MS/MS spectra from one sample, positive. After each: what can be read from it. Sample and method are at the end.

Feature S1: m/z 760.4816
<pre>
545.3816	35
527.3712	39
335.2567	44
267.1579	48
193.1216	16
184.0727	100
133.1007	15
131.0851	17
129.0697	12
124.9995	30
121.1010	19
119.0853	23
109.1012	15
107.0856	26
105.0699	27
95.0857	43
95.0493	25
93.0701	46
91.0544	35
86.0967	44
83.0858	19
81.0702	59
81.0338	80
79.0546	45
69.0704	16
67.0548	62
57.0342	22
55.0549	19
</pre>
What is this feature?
Small ions: 133.1007 C10H13+, 131.0851 C10H11+, 129.0697 C10H9+, 121.1010 C9H13+, 119.0853 C9H11+, 109.1012 C8H13+, 107.0856 C8H11+, 105.0699 C8H9+, 95.0857 C7H11+, 95.0493 C6H7O+, 93.0701 C7H9+, 91.0544 C7H7+, 86.0967 C5H12N+, 83.0858 C6H11+, 81.0702 C6H9+, 81.0338 C5H5O+, 79.0546 C6H7+. CE 27.5.

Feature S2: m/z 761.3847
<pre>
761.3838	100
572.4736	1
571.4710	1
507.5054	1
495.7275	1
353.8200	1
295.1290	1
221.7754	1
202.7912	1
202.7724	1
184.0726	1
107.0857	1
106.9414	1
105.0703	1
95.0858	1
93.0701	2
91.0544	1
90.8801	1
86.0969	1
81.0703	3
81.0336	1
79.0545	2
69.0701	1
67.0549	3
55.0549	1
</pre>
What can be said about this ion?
Small ions: 107.0857 C8H11+, 105.0703 C8H9+, 95.0858 C7H11+, 93.0701 C7H9+, 91.0544 C7H7+, 86.0969 C5H12N+, 81.0703 C6H9+, 81.0336 C5H5O+, 79.0545 C6H7+, 69.0701 C5H9+. CE 27.5.

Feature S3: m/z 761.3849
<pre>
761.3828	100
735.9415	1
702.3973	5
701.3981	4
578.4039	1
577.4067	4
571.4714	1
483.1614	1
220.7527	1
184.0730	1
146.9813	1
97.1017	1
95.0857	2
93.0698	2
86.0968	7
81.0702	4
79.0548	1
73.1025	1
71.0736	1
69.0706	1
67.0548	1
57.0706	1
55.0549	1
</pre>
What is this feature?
Small ions: 95.0857 C7H11+, 93.0698 C7H9+, 86.0968 C5H12N+, 81.0702 C6H9+. CE 27.5.

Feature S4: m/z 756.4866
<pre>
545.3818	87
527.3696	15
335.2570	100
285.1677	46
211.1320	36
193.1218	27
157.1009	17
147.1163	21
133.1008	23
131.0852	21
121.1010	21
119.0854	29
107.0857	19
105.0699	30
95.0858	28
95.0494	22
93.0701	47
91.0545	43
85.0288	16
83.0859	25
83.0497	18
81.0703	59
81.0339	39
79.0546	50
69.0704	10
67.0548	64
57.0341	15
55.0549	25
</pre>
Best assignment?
Small ions: 157.1009 C12H13+, 147.1163 C11H15+, 133.1008 C10H13+, 131.0852 C10H11+, 121.1010 C9H13+, 119.0854 C9H11+, 107.0857 C8H11+, 105.0699 C8H9+, 95.0858 C7H11+, 95.0494 C6H7O+, 93.0701 C7H9+, 91.0545 C7H7+, 85.0288 C4H5O2+, 83.0859 C6H11+, 81.0703 C6H9+, 81.0339 C5H5O+, 79.0546 C6H7+, 69.0704 C5H9+. CE 27.5.

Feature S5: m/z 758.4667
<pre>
561.3768	38 <C33H53O7+ (loss of C6H15NO6)>
543.3664	27
351.2517	17 <C21H35O4+>
333.2412	38 <C21H33O3+>
285.1688	56 <C15H25O5+>
267.1582	23 <C15H23O4+>
259.2048	38 <C18H27O+>
165.1272	18 <C11H17O+>
161.1321	16 <C12H17+>
147.1165	73 <C11H15+>
133.1009	34 <C10H13+>
131.0853	19 <C10H11+>
123.1167	26 <C9H15+>
121.1009	35 <C9H13+>
119.0854	64 <C9H11+>
107.0856	38 <C8H11+>
105.0700	82 <C8H9+>
95.0857	40 <C7H11+>
93.0701	58 <C7H9+>
91.0544	60 <C7H7+>
83.0859	15 <C6H11+>
81.0703	100 <C6H9+>
81.0339	19 <C5H5O+>
79.0546	47 <C6H7+>
69.0704	23 <C5H9+>
67.0548	55 <C5H7+>
57.0342	19 <C3H5O+>
55.0550	28 <C4H7+>
</pre>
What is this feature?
C39H68NO13+; most likely C39H64O13 as [M+NH4]+. No structure assigned. Confidence 0.80. CE 27.5.

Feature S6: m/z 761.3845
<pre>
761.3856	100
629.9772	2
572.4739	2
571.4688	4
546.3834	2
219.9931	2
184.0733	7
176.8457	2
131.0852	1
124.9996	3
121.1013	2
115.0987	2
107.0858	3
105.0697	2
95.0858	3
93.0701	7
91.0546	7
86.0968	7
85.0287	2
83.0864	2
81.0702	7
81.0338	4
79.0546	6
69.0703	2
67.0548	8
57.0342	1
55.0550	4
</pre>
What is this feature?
Small ions: 131.0852 C10H11+, 121.1013 C9H13+, 107.0858 C8H11+, 105.0697 C8H9+, 95.0858 C7H11+, 93.0701 C7H9+, 91.0546 C7H7+, 86.0968 C5H12N+, 85.0287 C4H5O2+, 81.0702 C6H9+, 81.0338 C5H5O+, 79.0546 C6H7+, 69.0703 C5H9+. CE 27.5.

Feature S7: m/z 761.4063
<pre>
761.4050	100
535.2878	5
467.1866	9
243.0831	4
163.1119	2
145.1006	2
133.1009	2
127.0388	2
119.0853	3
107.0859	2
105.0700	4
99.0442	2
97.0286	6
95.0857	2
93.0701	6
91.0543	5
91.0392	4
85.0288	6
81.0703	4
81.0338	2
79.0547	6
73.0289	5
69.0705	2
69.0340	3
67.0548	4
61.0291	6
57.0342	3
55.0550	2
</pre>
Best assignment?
Small ions: 163.1119 C11H15O+, 145.1006 C11H13+, 133.1009 C10H13+, 127.0388 C6H7O3+, 119.0853 C9H11+, 107.0859 C8H11+, 105.0700 C8H9+, 99.0442 C5H7O2+, 97.0286 C5H5O2+, 95.0857 C7H11+, 93.0701 C7H9+, 91.0543 C7H7+, 91.0392 C3H7O3+, 85.0288 C4H5O2+, 81.0703 C6H9+, 81.0338 C5H5O+, 79.0547 C6H7+, 73.0289 C3H5O2+, 69.0340 C4H5O+. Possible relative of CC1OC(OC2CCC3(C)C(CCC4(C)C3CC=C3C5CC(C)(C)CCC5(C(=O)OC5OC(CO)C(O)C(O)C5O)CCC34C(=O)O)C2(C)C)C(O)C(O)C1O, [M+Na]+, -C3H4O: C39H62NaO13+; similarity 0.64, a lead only. CE 27.5.

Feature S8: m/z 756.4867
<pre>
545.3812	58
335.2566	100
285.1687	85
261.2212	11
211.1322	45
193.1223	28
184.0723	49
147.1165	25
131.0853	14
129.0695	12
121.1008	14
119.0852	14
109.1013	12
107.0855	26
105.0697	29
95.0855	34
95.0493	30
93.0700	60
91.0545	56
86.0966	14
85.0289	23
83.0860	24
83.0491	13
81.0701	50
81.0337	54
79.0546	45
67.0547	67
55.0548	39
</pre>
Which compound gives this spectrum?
Tentative formulas, best first: C40H70NO12+ 0.56. If C40H70NO12+: fragment formulas: 545.3812 C33H53O6+, 335.2566 C21H35O3+, 285.1687 C15H25O5+, 261.2212 C18H29O+, 211.1322 C12H19O3+, 193.1223 C12H17O2+, 147.1165 C11H15+, 131.0853 C10H11+, 129.0695 C10H9+, 121.1008 C9H13+, 119.0852 C9H11+, 109.1013 C8H13+, 107.0855 C8H11+, 105.0697 C8H9+, 95.0855 C7H11+, 95.0493 C6H7O+, 93.0700 C7H9+, 91.0545 C7H7+, 86.0966 C5H12N+, 85.0289 C4H5O2+, 83.0860 C6H11+, 83.0491 C5H7O+, 81.0701 C6H9+, 81.0337 C5H5O+, 79.0546 C6H7+, 67.0547 C5H7+, 55.0548 C4H7+. CE 27.5.

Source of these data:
Species named by the depositors: Nerium oleander
Acquired on: Q Exactive
Project: Reference metabolome of Nerium oleander, several tissues, redundant spectra removed
